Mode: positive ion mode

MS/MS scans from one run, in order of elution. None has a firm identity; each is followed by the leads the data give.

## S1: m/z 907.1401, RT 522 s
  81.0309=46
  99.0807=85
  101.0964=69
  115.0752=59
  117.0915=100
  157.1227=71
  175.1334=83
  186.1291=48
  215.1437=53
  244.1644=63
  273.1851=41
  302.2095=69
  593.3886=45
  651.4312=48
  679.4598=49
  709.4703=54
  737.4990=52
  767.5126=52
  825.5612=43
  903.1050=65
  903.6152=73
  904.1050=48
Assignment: Small ions: 115.0752 C6H11O2+, 101.0964 C6H13O+, 99.0807 C6H11O+.

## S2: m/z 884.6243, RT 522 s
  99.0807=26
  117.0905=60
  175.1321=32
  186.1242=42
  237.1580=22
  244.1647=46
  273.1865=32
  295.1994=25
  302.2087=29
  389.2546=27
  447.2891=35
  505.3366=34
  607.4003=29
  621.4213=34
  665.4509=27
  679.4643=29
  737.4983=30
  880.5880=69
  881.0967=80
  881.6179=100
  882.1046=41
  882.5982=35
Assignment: Small ions: 117.0905 C6H13O2+, 99.0807 C6H11O+.

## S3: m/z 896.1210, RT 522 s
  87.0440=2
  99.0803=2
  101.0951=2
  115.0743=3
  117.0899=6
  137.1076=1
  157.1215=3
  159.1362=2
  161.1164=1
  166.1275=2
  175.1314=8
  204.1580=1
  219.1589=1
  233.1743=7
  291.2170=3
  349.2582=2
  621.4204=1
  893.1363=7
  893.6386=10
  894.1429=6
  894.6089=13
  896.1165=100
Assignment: Small ions: 137.1076 C8H13N2+, 99.0803 C6H11O+, 87.0440 C4H7O2+.

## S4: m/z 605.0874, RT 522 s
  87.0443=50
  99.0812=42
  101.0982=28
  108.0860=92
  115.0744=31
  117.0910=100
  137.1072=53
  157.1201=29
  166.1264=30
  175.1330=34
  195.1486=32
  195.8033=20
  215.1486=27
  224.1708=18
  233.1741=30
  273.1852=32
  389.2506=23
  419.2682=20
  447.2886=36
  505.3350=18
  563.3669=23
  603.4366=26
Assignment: Small ions: 137.1072 C8H13N2+, 117.0910 C6H13O2+, 87.0443 C4H7O2+.

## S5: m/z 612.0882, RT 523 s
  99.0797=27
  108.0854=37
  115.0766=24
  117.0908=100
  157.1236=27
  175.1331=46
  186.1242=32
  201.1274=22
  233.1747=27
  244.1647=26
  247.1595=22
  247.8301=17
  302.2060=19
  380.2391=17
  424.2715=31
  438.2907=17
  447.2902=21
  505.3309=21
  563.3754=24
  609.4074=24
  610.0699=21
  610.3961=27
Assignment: Small ions: 117.0908 C6H13O2+.

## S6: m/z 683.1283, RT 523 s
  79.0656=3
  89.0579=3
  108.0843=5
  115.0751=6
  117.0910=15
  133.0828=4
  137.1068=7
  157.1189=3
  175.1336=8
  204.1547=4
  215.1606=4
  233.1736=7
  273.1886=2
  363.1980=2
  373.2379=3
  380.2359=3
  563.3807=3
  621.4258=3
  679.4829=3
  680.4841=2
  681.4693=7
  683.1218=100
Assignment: Small ions: 137.1068 C8H13N2+, 117.0910 C6H13O2+, 115.0751 C6H11O2+.

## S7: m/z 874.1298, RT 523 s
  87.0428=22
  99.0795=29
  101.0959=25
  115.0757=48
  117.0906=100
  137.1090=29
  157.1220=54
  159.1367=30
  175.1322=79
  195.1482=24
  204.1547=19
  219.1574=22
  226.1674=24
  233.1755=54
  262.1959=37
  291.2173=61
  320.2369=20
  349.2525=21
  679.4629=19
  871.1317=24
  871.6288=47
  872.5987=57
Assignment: Tentatively Acetoacetyl-CoA, CC(=O)CC(=O)SCCNC(=O)CCNC(=O)C(O)C(C)(C)COP(=O)(O)OP(=O)(O)OCC1OC(n2cnc3c(N)ncnc32)C(O)C1OP(=O)(O)O or a related isomer (C25H40N7O18P3S, [M+Na]+). A better scan would help confirm this. (p = 0.52).
Assigned peaks: 291.2173 C16H27N4O+; 233.1755 C13H21N4+; 219.1574 C10H20N4Na+; 175.1322 C9H19O3+; 159.1367 C9H19O2+; 157.1220 C9H17O2+; 117.0906 C6H13O2+; 115.0757 C6H11O2+; 101.0959 C6H13O+; 99.0795 C6H11O+
Chance of each structure for C25H40N7O18P3S [M+Na]+: Acetoacetyl-CoA, CC(=O)CC(=O)SCCNC(=O)CCNC(=O)C(O)C(C)(C)COP(=O)(O)OP(=O)(O)OCC1OC(n2cnc3c(N)ncnc32)C(O)C1OP(=O)(O)O, p=0.27; other, p=0.73

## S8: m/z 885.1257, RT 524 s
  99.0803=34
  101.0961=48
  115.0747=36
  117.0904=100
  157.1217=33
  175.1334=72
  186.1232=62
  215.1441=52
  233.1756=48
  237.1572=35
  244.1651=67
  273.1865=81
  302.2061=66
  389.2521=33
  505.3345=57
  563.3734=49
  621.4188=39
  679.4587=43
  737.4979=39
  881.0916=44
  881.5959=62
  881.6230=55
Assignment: Small ions: 101.0961 C6H13O+, 99.0803 C6H11O+.

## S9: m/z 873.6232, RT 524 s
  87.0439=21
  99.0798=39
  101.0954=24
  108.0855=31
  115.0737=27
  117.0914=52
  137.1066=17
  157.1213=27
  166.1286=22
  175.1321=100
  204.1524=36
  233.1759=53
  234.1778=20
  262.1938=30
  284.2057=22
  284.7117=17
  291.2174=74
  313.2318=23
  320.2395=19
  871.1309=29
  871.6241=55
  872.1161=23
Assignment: Small ions: 137.1066 C8H13N2+, 117.0914 C6H13O2+, 87.0439 C4H7O2+.

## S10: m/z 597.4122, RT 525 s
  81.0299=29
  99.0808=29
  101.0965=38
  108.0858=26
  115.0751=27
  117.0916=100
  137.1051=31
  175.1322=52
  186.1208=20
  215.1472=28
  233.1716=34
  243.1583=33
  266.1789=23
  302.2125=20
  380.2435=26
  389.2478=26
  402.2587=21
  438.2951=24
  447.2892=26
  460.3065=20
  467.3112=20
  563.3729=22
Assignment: Small ions: 115.0751 C6H11O2+, 101.0965 C6H13O+, 99.0808 C6H11O+.

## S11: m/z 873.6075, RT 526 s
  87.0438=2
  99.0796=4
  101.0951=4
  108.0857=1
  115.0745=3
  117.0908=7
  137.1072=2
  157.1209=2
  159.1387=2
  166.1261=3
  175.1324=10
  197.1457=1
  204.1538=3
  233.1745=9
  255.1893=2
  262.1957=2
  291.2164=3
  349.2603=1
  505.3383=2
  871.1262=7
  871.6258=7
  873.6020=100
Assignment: Small ions: 137.1072 C8H13N2+, 117.0908 C6H13O2+, 87.0438 C4H7O2+.

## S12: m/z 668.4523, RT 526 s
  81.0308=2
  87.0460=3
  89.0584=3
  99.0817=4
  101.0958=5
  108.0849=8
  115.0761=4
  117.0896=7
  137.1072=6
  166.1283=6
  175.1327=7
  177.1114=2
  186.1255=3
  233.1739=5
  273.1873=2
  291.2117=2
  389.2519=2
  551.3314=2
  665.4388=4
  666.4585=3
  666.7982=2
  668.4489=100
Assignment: Small ions: 137.1072 C8H13N2+, 101.0958 C6H13O+.

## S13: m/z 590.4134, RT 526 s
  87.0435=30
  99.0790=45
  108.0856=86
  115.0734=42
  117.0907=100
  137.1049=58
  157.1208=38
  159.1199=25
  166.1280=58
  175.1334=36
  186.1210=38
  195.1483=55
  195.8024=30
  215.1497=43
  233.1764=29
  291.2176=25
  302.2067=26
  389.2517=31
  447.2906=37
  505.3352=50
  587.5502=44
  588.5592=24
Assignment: Small ions: 117.0907 C6H13O2+, 87.0435 C4H7O2+.

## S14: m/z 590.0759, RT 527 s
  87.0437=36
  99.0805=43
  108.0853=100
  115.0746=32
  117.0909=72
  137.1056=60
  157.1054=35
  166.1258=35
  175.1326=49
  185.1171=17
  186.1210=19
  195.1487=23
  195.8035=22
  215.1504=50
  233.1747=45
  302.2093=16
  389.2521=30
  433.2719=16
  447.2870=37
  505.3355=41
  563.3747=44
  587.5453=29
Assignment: Small ions: 117.0909 C6H13O2+, 99.0805 C6H11O+, 87.0437 C4H7O2+.

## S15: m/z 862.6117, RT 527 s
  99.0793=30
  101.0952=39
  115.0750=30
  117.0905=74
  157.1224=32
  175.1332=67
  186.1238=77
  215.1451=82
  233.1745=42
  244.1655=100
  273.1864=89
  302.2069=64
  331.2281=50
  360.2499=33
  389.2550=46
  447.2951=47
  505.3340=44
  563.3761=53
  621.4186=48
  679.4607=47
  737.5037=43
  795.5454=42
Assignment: Small ions: 157.1224 C9H17O2+, 117.0905 C6H13O2+, 115.0750 C6H11O2+.

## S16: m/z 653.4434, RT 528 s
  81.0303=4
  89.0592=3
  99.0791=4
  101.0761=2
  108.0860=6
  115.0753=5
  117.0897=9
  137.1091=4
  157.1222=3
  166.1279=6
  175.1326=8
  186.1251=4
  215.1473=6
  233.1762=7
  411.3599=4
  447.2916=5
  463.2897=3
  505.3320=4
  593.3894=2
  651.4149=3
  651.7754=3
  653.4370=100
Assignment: Small ions: 157.1222 C9H17O2+, 115.0753 C6H11O2+, 89.0592 C4H9O2+.

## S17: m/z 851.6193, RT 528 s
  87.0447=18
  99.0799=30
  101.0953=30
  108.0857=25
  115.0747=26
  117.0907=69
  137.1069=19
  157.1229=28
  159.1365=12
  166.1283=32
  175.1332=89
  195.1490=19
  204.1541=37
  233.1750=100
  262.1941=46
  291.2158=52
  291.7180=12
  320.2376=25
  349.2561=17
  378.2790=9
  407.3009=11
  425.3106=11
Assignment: Small ions: 137.1069 C8H13N2+, 117.0907 C6H13O2+.

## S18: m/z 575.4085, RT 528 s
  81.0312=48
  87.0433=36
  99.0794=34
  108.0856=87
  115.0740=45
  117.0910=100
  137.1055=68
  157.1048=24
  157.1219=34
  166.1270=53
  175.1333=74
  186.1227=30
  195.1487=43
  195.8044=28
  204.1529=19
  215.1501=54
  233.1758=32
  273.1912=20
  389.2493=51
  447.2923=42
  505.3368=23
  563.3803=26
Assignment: Small ions: 157.1219 C9H17O2+, 117.0910 C6H13O2+, 87.0433 C4H7O2+.

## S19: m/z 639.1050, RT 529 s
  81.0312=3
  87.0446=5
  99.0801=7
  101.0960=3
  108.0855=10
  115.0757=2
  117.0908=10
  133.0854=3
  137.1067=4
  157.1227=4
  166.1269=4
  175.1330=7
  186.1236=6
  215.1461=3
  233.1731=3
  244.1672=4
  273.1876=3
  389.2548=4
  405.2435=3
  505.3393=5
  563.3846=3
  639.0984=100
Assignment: Small ions: 137.1067 C8H13N2+, 133.0854 C6H13O3+, 117.0908 C6H13O2+, 115.0757 C6H11O2+, 101.0960 C6H13O+, 99.0801 C6H11O+.

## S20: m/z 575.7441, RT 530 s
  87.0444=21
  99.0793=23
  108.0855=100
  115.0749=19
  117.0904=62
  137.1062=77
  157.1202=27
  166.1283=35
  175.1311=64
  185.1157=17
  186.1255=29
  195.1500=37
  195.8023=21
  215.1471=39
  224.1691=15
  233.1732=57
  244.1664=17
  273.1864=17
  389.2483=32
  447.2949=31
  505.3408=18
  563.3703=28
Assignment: Small ions: 137.1062 C8H13N2+, 115.0749 C6H11O2+, 87.0444 C4H7O2+.

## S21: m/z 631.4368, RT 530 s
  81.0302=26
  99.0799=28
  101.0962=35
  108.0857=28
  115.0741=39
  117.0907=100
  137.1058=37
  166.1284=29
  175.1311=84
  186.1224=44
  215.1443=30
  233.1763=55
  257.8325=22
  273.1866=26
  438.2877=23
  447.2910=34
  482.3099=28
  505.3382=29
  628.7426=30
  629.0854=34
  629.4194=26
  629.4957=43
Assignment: Small ions: 117.0907 C6H13O2+, 101.0962 C6H13O+.

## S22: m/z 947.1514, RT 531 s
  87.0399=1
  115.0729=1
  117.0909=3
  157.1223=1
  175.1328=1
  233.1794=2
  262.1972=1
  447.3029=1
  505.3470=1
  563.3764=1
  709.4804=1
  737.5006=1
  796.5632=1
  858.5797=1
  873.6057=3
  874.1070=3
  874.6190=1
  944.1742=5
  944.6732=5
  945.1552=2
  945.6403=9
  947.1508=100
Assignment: Small ions: 157.1223 C9H17O2+, 117.0909 C6H13O2+.
